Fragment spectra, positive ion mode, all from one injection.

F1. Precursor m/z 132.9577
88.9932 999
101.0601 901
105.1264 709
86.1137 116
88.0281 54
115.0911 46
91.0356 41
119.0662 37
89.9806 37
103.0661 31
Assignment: Reads as inorganic or metal-containing ion. A better scan would help confirm this. RT 611 s.

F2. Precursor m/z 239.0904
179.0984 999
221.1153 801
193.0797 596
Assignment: Tentative composition C12H15O5+. A better scan would help confirm this. Much of the strong signal is not assigned to this ion. RT 615 s.

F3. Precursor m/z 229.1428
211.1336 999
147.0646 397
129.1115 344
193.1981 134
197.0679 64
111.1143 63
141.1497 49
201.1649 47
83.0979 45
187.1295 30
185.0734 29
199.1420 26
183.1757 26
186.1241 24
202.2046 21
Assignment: Tentative composition C12H21O4+. A better scan would help confirm this. RT 613 s.
Fragment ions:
- 147.0646 C6H11O4+ (C6H10 lost)
- 211.1336 C12H19O3+ (H2O lost)

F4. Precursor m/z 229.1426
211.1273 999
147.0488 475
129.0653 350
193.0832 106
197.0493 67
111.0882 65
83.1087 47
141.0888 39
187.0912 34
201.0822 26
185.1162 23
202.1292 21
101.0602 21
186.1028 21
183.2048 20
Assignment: Tentative composition C12H21O4+. A better scan would help confirm this. Much of the strong signal is not assigned to this ion. RT 615 s.

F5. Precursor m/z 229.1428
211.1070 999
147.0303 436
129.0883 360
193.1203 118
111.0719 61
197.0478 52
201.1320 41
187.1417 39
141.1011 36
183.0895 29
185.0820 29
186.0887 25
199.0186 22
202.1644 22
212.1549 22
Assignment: Tentative composition C12H21O4+. A better scan would help confirm this. Much of the strong signal is not assigned to this ion. RT 614 s.

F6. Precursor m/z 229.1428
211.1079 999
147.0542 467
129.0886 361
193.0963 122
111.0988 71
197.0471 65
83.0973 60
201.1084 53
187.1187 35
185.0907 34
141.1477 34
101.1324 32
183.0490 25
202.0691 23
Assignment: Tentative composition C12H21O4+. A better scan would help confirm this. Much of the strong signal is not assigned to this ion. RT 616 s.

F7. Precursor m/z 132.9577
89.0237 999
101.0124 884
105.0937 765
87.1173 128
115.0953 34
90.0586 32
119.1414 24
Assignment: Reads as inorganic or metal-containing ion. A better scan would help confirm this. RT 616 s.

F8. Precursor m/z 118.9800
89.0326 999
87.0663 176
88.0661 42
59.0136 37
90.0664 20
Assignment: Reads as inorganic or metal-containing ion. A better scan would help confirm this. RT 614 s.

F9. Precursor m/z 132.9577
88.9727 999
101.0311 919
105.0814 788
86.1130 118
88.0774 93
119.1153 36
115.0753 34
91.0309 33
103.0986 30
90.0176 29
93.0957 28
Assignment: Reads as inorganic or metal-containing ion. A better scan would help confirm this. RT 612 s.

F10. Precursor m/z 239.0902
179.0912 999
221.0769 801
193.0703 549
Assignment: Tentative composition C12H15O5+. A better scan would help confirm this. RT 614 s.

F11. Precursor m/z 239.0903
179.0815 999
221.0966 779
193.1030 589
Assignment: Tentative composition C12H15O5+. A better scan would help confirm this. Much of the strong signal is not assigned to this ion. RT 611 s.

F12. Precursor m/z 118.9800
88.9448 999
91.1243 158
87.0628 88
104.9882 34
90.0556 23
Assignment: Reads as inorganic or metal-containing ion. A better scan would help confirm this. RT 612 s.

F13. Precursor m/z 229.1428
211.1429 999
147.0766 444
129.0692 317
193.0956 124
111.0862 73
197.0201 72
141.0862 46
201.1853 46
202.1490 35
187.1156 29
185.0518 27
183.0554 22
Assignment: Tentative composition C12H21O4+. A better scan would help confirm this. Much of the strong signal is not assigned to this ion. RT 611 s.

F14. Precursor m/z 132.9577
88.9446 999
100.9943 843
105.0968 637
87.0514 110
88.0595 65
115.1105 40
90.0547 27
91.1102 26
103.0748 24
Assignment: Reads as inorganic or metal-containing ion. A better scan would help confirm this. RT 610 s.

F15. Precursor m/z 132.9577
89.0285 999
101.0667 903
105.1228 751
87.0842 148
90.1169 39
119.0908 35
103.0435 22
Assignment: Reads as inorganic or metal-containing ion. A better scan would help confirm this. RT 614 s.

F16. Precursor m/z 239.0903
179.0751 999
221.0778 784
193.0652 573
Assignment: Tentative composition C12H15O5+. A better scan would help confirm this. Much of the strong signal is not assigned to this ion. RT 612 s.

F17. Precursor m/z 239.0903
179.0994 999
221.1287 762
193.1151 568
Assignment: Tentative composition C12H15O5+. A better scan would help confirm this. Much of the strong signal is not assigned to this ion. RT 613 s.

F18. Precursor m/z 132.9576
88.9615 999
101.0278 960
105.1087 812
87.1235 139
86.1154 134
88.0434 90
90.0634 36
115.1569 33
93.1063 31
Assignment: Reads as inorganic or metal-containing ion. A better scan would help confirm this. RT 615 s.

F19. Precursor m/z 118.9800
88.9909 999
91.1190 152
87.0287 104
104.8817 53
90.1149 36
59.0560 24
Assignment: Reads as inorganic or metal-containing ion. A better scan would help confirm this. RT 615 s.

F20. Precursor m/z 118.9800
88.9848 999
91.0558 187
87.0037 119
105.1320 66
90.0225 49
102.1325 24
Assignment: Reads as inorganic or metal-containing ion. A better scan would help confirm this. RT 611 s.

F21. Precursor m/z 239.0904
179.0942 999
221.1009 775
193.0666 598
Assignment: Tentative composition C12H15O5+. A better scan would help confirm this. Much of the strong signal is not assigned to this ion. RT 616 s.

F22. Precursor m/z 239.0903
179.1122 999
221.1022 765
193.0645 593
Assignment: Tentative composition C12H15O5+. A better scan would help confirm this. Much of the strong signal is not assigned to this ion. RT 612 s.

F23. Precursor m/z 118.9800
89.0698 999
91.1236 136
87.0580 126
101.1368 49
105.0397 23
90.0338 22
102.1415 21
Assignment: Reads as inorganic or metal-containing ion. A better scan would help confirm this. RT 615 s.

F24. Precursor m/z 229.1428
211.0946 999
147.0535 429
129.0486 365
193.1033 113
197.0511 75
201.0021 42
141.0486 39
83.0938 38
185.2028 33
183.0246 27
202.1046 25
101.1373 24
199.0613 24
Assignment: The ion is C12H21O4+. A better scan would help confirm this. Much of the strong signal is not assigned to this ion. RT 612 s.

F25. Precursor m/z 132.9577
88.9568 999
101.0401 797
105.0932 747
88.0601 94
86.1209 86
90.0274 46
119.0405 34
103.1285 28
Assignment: Reads as inorganic or metal-containing ion. A better scan would help confirm this. RT 613 s.

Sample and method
Sample origin: Homo sapiens
Mass spectrometer: LTQ Orbitrap Velos (Thermo Scientific)
Sample: material: maternal plasma
Title: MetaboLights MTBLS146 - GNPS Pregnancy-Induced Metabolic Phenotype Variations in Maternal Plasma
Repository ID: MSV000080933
